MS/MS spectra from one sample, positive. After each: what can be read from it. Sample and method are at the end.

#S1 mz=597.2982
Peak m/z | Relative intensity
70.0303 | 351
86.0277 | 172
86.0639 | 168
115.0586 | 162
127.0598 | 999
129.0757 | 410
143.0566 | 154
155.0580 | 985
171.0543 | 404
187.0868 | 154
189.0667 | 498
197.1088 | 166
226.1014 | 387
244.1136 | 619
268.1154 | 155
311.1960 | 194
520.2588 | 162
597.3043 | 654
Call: No annotation. tR 143 s.

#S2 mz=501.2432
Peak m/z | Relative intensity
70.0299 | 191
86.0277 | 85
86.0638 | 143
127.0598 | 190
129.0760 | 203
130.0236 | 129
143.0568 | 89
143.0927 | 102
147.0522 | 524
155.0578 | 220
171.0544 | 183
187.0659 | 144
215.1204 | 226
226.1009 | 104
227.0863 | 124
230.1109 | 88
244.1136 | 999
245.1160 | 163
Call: Fragments with one fitting formula: 143.0927 C5H11N4O+. tR 148 s.

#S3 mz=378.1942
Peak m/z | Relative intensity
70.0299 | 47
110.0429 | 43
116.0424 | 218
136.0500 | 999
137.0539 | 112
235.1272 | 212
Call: Reads as magnesium adduct ion (MgC11H31N4O7Na+). tR 102 s.

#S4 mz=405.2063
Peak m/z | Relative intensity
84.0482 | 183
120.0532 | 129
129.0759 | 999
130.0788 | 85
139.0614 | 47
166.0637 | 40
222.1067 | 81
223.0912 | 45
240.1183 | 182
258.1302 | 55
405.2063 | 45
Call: Reads as magnesium adduct ion (MgC14H34N2O8Na+). tR 136 s.

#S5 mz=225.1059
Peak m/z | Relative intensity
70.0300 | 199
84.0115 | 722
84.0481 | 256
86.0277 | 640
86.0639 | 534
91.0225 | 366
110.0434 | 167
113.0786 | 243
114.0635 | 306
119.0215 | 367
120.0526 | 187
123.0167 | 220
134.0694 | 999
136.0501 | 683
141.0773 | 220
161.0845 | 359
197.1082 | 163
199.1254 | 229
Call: Fragments with one fitting formula: 141.0773 C5H9N4O+. tR 79 s.

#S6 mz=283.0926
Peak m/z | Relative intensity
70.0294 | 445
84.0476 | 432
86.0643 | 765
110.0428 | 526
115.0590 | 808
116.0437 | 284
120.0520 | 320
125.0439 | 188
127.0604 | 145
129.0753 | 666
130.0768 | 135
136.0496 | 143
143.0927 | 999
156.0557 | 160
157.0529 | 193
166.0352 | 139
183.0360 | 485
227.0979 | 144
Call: Fragments with one fitting formula: 156.0557 C9H6N3+, 143.0927 C5H11N4O+. tR 95 s.

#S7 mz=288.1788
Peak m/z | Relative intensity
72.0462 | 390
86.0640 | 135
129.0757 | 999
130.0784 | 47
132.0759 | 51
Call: Reads as magnesium adduct ion (MgC13H28O5+). tR 136 s.

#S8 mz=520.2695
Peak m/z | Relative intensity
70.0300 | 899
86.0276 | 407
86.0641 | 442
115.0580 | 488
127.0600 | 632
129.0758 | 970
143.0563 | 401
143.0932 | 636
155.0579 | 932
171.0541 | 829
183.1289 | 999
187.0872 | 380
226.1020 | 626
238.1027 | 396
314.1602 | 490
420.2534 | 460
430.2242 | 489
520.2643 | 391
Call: Fragments with one fitting formula: 143.0932 C5H11N4O+. tR 143 s.

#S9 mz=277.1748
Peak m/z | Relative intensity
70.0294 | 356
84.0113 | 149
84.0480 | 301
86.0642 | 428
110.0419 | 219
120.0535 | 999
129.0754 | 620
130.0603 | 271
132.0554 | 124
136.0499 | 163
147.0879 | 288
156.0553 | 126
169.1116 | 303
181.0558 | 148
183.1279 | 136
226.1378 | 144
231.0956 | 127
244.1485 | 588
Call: No annotation. tR 144 s.

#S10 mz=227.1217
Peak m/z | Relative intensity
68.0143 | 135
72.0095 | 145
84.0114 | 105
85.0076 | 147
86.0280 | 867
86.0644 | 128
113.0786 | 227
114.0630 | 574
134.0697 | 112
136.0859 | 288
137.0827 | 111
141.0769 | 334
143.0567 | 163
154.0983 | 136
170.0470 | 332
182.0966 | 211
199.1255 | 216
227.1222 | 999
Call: The ion at 114.0630 would be the monomer if this is a proton-bound dimer. Losses from the precursor: CO to 199.1255. tR 82 s.

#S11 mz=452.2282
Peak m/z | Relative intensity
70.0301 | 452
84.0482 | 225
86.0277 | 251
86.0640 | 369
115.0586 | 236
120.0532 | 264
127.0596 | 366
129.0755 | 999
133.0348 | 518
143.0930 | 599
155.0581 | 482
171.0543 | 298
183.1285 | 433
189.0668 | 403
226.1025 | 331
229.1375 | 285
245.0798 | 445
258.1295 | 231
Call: Fragments with one fitting formula: 143.0930 C5H11N4O+. tR 147 s.

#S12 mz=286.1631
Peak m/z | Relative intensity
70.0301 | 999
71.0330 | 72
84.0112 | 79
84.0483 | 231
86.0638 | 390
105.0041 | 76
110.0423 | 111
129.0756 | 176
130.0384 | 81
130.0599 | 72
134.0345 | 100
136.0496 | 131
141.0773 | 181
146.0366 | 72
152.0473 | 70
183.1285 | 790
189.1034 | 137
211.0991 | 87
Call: Fragments with one fitting formula: 141.0773 C5H9N4O+, 134.0345 C6H4N3O+. tR 74 s.

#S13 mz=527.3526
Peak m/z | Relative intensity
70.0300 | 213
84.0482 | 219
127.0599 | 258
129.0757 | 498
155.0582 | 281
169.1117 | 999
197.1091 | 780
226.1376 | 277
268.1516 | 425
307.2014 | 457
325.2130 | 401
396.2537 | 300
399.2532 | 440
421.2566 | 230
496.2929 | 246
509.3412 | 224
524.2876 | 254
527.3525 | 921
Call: Losses from the precursor: H2O to 509.3412. tR 129 s.

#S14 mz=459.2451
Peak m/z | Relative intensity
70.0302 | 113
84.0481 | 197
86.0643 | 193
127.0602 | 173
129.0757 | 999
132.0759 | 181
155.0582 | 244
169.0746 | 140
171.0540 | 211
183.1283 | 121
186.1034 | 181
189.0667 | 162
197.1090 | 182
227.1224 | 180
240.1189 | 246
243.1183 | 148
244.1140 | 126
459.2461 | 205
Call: Unknown. tR 86 s.

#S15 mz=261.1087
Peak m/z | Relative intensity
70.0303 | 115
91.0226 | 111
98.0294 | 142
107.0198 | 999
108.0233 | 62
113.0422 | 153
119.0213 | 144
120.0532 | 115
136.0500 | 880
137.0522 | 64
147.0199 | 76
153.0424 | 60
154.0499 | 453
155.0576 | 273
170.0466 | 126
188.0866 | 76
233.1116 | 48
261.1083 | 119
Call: Fragments with one fitting formula: 154.0499 C7H8NO3+, 136.0500 C6H6N3O+. tR 101 s.

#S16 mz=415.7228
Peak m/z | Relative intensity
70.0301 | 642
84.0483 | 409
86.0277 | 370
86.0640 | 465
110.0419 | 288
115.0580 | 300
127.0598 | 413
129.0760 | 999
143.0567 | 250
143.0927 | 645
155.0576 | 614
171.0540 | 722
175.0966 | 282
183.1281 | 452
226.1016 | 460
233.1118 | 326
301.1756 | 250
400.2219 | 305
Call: Fragments with one fitting formula: 143.0927 C5H11N4O+. tR 142 s.

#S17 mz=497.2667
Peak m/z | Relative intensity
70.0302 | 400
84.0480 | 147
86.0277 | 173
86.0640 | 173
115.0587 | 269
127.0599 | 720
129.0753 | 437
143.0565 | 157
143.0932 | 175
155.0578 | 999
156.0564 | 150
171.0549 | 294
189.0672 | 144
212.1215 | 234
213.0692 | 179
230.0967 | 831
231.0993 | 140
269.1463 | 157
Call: Fragments with one fitting formula: 143.0932 C5H11N4O+. tR 137 s.

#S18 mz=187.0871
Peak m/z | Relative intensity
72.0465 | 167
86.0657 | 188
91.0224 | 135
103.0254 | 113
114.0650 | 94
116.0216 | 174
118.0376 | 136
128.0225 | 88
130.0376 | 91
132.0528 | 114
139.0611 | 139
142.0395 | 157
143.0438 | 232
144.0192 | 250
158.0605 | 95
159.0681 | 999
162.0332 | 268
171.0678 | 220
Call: Tentative composition C11H11N2O+. Some main peaks are unassigned, so the spectrum may be mixed. tR 129 s.

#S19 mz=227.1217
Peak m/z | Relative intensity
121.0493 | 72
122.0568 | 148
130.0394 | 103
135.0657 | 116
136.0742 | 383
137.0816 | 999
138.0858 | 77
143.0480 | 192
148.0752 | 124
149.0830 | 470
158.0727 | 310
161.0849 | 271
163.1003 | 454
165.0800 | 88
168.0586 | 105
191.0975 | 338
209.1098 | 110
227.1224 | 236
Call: Losses from the precursor: H2O to 209.1098. Fragments with one fitting formula: 121.0493 C4H9O4+. tR 119 s.

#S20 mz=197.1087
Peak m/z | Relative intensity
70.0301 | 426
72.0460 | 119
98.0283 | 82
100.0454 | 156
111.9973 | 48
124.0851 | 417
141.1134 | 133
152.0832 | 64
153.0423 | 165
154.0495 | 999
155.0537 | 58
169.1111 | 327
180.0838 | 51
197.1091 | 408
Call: No annotation. tR 98 s.

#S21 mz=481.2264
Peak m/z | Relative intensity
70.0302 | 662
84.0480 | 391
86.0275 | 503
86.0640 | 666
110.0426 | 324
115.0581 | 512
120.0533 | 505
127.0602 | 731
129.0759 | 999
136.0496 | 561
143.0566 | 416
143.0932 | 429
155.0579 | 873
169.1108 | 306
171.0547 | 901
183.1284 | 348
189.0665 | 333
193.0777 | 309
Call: Not annotated. tR 147 s.

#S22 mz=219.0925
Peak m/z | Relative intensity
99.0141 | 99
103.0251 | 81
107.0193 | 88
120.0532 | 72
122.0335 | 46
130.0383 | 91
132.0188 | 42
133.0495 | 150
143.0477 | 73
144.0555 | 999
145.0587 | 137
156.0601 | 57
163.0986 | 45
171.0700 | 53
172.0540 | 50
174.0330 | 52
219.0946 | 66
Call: Likely inorganic or metal-containing ion. A better scan would help confirm this. tR 104 s.

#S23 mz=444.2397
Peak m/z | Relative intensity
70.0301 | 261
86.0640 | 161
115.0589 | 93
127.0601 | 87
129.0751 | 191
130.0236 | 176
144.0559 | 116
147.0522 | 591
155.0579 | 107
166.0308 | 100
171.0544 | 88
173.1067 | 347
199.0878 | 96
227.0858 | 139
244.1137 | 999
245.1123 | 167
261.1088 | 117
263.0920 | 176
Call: Fragments with one fitting formula: 173.1067 C11H13N2+, 144.0559 C8H6N3+. tR 93 s.

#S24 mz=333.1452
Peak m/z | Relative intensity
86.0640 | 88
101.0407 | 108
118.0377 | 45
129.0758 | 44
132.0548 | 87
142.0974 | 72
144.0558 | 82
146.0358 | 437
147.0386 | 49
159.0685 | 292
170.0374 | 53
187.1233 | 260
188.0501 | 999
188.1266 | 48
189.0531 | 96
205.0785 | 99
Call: Fragments with one fitting formula: 144.0558 C8H6N3+, 142.0974 C6H12N3O+. tR 114 s.

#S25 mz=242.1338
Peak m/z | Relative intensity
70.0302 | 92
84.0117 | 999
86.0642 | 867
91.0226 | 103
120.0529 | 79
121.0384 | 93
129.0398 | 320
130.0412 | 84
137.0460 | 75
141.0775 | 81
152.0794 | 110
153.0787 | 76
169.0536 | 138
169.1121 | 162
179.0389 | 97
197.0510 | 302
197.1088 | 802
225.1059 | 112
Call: Losses from the precursor: NH3 to 225.1059. tR 71 s.

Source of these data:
Sample origin: Staphylococcus sp.
Instrument: impact HD
Study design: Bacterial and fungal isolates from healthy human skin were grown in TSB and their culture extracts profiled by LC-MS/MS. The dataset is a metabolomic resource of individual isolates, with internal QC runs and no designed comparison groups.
Medium: TSB
Extract: SPE HLB, 100% MeOH elution
Material: culture extract of skin isolate
Setting: human skin isolate
Study: Human Skin Microbiome Isolates
